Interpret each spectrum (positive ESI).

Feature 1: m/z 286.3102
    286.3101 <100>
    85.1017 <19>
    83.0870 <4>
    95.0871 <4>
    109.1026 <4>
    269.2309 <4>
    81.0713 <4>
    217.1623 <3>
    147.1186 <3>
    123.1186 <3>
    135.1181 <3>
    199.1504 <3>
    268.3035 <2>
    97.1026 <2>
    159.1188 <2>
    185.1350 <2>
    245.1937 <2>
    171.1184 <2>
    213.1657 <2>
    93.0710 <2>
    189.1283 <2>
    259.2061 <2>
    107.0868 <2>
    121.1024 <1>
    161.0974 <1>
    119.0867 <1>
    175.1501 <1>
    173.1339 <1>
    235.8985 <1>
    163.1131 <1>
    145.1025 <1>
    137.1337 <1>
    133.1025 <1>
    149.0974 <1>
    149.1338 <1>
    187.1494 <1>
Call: Ion formula probably C18H40NO+. RT 5.7 min.

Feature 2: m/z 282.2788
    282.2787 <100> C18H36NO+ precursor
    83.0860 <65> C6H11+
    97.1015 <64> C7H13+
    95.0859 <47> C7H11+
    247.2417 <45>
    135.1167 <42> C10H15+
    81.0704 <40> C6H9+
    265.2522 <37>
    121.1013 <33> C9H13+
    109.1014 <33> C8H13+
    111.1170 <30> C8H15+
    149.1323 <30> C11H17+
    114.0915 <21> C6H12NO+
    97.0652 <21> C6H9O+
    107.0858 <21> C8H11+
    100.0760 <20> C5H10NO+
    85.1017 <19> C6H13+
    111.0806 <18> C7H11O+
    163.1479 <17>
    93.0703 <16> C7H9+
    125.0961 <16> C8H13O+
    123.1169 <15> C9H15+
    139.1116 <14> C9H15O+
    128.1070 <13> C7H14NO+
    177.1636 <12>
    86.0605 <10> C4H8NO+
    153.1273 <10> C10H17O+
    266.2555 <9>
    248.2452 <9>
    125.1325 <9> C9H17+
    191.1794 <8>
    142.1225 <8> C8H16NO+
    137.1325 <7> C10H17+
    79.0548 <7> C6H7+
    167.1428 <7> C11H19O+
    151.1479 <7> C11H19+
Call: Tentatively the lipid FA 18:1 amide (C18H35NO, [M+H]+). Confidence 0.63. RT 5.7 min.

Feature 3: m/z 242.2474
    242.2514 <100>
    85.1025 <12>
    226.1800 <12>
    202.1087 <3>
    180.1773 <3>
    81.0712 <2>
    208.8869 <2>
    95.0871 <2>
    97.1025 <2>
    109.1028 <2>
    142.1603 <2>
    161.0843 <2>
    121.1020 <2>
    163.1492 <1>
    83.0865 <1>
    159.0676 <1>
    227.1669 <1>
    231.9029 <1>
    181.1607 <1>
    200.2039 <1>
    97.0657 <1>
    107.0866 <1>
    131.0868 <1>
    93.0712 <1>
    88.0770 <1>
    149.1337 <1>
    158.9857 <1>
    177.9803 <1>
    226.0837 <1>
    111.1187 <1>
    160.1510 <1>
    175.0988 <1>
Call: Unassigned. RT 5.7 min.

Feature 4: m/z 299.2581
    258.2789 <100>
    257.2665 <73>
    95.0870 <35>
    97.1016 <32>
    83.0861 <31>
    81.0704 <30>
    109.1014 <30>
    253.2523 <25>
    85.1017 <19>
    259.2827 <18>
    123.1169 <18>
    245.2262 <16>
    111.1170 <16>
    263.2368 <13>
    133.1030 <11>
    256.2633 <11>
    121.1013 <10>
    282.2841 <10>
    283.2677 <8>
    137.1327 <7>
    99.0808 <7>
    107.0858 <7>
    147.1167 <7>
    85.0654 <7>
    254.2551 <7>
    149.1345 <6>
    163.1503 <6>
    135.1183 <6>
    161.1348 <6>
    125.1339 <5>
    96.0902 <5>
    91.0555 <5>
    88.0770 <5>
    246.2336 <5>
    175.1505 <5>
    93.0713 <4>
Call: Ion formula C18H35O3+; adduct and structure open. RT 5.7 min.

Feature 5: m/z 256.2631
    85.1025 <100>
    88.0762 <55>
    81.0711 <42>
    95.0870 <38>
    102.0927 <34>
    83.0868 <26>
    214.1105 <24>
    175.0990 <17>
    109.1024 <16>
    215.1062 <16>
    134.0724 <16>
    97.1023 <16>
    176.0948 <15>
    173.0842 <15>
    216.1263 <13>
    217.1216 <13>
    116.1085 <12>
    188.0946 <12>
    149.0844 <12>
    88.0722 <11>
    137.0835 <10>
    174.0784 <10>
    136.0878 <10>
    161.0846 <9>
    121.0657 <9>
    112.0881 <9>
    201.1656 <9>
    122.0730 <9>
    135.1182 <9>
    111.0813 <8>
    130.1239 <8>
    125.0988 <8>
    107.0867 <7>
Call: By mass alone: 88.0762 C4H10NO+. RT 5.8 min.

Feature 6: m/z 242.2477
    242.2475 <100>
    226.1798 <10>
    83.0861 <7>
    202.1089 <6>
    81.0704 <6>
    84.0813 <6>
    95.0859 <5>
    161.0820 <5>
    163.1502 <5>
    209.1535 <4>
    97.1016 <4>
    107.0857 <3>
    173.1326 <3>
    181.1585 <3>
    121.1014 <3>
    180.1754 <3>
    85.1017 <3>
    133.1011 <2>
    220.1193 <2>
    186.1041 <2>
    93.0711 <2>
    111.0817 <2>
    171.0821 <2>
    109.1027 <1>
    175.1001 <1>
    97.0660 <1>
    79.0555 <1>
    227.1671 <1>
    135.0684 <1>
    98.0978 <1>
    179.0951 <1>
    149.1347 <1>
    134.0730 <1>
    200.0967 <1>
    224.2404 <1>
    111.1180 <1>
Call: Ion formula probably C15H32NO+. RT 5.8 min.

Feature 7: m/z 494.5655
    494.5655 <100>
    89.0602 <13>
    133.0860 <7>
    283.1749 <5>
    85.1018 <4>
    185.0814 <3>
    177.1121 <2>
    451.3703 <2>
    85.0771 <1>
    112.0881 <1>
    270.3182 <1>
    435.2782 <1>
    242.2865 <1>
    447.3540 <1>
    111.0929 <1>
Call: By mass alone: 133.0860 C6H13O3+, 89.0602 C4H9O2+, 85.1018 C6H13+. RT 5.7 min.

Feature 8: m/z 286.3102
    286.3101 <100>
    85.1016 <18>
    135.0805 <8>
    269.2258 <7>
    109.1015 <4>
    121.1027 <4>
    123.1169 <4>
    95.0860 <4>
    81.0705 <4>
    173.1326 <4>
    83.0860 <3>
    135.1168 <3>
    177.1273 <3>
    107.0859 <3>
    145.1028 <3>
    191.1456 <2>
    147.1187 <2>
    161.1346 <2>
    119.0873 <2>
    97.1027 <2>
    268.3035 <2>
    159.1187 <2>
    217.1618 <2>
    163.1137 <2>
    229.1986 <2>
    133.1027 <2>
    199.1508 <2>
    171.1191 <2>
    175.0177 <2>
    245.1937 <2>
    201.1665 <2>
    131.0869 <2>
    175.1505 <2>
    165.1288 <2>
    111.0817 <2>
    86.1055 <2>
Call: Ion formula probably C18H40NO+. RT 5.8 min.

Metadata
Mass spectrometer: Q Exactive
Study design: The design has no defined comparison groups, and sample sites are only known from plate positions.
Run details: method: Q Exactive, data-dependent MS/MS; run type: blank
Title: Wide MS Course Human Habitat Group 1
